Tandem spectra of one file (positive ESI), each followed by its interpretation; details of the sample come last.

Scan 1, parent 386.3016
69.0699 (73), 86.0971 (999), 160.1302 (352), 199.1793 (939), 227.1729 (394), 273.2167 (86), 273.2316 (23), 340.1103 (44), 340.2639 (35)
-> Small ions: 86.0971 C5H12N+, 69.0699 C5H9+. Possible markers: 86.0971 (leucine or isoleucine immonium). Formula: undetermined. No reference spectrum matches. RT 18.9 min.

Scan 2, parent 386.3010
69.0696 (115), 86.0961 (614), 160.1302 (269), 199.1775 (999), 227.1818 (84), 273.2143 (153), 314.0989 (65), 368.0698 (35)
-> Small ions: 86.0961 C5H12N+, 69.0696 C5H9+. Possible markers: 86.0961 (leucine or isoleucine immonium). Formula: undetermined. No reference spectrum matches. RT 18.9 min.

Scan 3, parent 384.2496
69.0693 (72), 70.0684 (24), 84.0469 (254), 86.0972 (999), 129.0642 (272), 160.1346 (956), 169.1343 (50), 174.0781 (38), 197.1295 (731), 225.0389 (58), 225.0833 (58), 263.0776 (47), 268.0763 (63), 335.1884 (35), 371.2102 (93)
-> Ion formula probably C19H34N3O5+. (p = 0.87). RT 18.9 min.
Peak formulas, by exact mass: 69.0693: C5H9+; 86.0972: C5H12N+; 160.1346: C8H18NO2+; 169.1343: C9H17N2O+; 197.1295: C10H17N2O2+ (C9H17NO3 lost)

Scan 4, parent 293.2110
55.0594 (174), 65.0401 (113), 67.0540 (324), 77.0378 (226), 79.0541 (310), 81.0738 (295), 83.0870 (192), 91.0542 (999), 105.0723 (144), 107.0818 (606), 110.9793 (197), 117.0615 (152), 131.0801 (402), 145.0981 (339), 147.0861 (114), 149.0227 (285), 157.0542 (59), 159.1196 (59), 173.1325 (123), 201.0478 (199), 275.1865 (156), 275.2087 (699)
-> The ion is C18H29O3+. RT 19.0 min.

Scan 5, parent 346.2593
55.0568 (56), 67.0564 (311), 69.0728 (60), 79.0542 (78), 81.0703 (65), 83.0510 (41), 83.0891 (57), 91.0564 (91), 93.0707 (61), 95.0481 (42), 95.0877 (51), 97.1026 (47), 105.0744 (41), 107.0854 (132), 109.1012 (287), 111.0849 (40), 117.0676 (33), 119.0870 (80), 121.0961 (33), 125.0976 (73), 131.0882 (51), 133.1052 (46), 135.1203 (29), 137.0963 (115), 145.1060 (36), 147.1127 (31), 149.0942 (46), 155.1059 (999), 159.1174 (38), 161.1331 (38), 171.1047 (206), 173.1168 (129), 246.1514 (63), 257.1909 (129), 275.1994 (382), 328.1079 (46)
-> The ion is C18H36NO5+. (p = 1.00). RT 19.0 min.
Peak formulas, by exact mass: 79.0542: C6H7+; 81.0703: C6H9+; 93.0707: C7H9+; 107.0854: C8H11+; 109.1012: C8H13+; 119.0870: C9H11+; 137.0963: C9H13O+; 171.1047: C12H13N+•; 173.1168: C9H17O3+ (C9H19NO2 lost); 257.1909: C18H25O+ (H11NO4 lost); 275.1994: C18H27O2+ (H9NO3 lost)

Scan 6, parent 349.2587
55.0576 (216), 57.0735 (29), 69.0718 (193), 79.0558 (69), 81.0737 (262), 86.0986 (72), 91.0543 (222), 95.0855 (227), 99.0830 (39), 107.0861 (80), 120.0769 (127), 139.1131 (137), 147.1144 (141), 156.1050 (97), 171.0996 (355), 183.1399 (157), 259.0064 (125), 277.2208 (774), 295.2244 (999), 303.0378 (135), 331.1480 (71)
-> Small ions: 139.1131 C9H15O+, 107.0861 C8H11+, 95.0855 C7H11+, 91.0543 C7H7+. Possible markers: 91.0543 (benzyl or tropylium). Formula: undetermined. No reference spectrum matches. RT 19.0 min.

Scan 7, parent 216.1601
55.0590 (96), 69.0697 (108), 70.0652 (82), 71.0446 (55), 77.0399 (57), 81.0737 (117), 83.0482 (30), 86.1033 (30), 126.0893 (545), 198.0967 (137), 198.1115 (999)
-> Ion formula probably C11H22NO3+. Much of the strong signal is not assigned to this ion. RT 19.0 min.

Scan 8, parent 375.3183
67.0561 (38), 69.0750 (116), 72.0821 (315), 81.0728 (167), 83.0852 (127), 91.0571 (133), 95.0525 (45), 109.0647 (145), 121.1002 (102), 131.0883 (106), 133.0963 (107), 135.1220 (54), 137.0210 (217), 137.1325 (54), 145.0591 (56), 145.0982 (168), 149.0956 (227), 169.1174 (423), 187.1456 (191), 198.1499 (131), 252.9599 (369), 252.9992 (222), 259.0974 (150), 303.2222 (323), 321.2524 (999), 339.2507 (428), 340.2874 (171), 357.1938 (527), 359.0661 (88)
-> Small ions: 137.1325 C10H17+, 83.0852 C6H11+, 72.0821 C4H10N+. Formula: undetermined. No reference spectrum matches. RT 19.1 min.

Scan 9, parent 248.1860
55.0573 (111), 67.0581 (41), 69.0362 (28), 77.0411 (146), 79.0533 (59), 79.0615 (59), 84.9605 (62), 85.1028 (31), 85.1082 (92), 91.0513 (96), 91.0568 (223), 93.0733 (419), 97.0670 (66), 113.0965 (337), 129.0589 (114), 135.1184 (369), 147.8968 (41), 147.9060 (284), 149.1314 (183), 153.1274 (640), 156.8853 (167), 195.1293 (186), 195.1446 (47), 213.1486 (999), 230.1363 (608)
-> Ion formula probably C12H26NO4+. Much of the strong signal is not assigned to this ion. RT 19.1 min.

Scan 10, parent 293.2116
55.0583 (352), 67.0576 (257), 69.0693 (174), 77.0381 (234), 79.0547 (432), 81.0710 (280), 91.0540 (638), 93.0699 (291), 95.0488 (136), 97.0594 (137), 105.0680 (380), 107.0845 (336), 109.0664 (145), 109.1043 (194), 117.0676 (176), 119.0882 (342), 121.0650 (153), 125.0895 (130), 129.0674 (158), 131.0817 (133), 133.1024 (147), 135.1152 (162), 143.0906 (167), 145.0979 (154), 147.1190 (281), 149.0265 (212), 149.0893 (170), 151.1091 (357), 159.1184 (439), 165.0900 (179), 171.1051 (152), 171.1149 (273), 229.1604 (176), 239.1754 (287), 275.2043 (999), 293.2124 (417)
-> The ion is C18H29O3+. RT 19.1 min.

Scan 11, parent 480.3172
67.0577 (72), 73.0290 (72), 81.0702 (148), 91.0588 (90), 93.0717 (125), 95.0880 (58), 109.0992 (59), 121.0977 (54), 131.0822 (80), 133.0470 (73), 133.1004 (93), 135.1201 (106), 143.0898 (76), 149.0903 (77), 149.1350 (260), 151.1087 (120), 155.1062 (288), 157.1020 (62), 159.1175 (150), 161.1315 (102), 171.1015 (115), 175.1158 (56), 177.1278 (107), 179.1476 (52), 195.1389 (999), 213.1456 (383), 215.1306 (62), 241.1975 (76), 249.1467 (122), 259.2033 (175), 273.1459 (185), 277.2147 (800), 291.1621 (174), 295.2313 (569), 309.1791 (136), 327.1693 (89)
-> Likely formula C23H42O9 ([M+NH4]+, ion C23H46NO9+). RT 19.1 min.

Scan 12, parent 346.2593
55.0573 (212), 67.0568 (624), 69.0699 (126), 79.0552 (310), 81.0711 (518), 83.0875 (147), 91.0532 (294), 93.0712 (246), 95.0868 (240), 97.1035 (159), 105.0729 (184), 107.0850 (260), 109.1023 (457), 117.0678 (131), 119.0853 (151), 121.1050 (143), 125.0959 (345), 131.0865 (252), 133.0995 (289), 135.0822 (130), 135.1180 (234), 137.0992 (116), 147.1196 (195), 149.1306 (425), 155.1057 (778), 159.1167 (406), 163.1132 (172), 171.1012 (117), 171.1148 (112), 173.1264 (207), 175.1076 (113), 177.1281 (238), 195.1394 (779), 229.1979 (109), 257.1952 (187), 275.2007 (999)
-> The ion is C18H36NO5+. RT 19.1 min.

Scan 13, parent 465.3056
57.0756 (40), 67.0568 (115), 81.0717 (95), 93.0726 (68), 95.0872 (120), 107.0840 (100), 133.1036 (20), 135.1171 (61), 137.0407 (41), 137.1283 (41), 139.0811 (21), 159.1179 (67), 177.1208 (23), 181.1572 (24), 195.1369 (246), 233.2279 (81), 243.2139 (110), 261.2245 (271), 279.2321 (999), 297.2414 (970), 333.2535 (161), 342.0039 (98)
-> Small ions: 159.1179 C12H15+, 135.1171 C10H15+. Formula: undetermined. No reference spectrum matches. RT 19.2 min.

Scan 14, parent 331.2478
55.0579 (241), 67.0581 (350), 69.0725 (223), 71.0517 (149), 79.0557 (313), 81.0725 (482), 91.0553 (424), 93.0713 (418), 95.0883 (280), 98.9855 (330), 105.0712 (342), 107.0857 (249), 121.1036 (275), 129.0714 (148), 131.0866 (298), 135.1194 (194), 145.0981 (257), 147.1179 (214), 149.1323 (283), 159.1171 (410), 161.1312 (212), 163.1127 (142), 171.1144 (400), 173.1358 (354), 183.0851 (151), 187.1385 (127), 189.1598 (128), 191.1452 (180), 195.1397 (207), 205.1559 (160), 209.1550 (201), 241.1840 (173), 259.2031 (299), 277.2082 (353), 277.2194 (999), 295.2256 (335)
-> Ion formula probably C18H35O5+. RT 19.2 min.

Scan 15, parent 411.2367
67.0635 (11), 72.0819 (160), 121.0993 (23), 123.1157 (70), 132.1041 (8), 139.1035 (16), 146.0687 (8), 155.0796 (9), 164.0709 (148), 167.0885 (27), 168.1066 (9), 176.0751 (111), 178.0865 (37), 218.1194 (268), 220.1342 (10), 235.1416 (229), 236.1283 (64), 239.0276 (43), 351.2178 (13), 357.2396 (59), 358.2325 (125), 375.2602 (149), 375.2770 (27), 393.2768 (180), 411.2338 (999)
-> Losses from the precursor: HCl to 375.2602. Small ions: 72.0819 C4H10N+. Formula: undetermined. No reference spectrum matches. RT 19.2 min.

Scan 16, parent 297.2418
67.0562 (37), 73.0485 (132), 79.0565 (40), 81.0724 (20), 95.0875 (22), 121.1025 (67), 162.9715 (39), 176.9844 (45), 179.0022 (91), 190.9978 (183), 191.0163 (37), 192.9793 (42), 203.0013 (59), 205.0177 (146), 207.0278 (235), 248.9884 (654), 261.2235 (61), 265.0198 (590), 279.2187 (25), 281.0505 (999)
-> Likely siloxane background ion. (p = 0.95). RT 19.3 min.

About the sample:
Source given for the study: vinegar
Instrument: Agilent 5977B,  TripleTOF5600
Material: commercial vinegar
Study: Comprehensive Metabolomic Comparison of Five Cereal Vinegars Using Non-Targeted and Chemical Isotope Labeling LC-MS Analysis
Tags: GC-MS, LC-MS
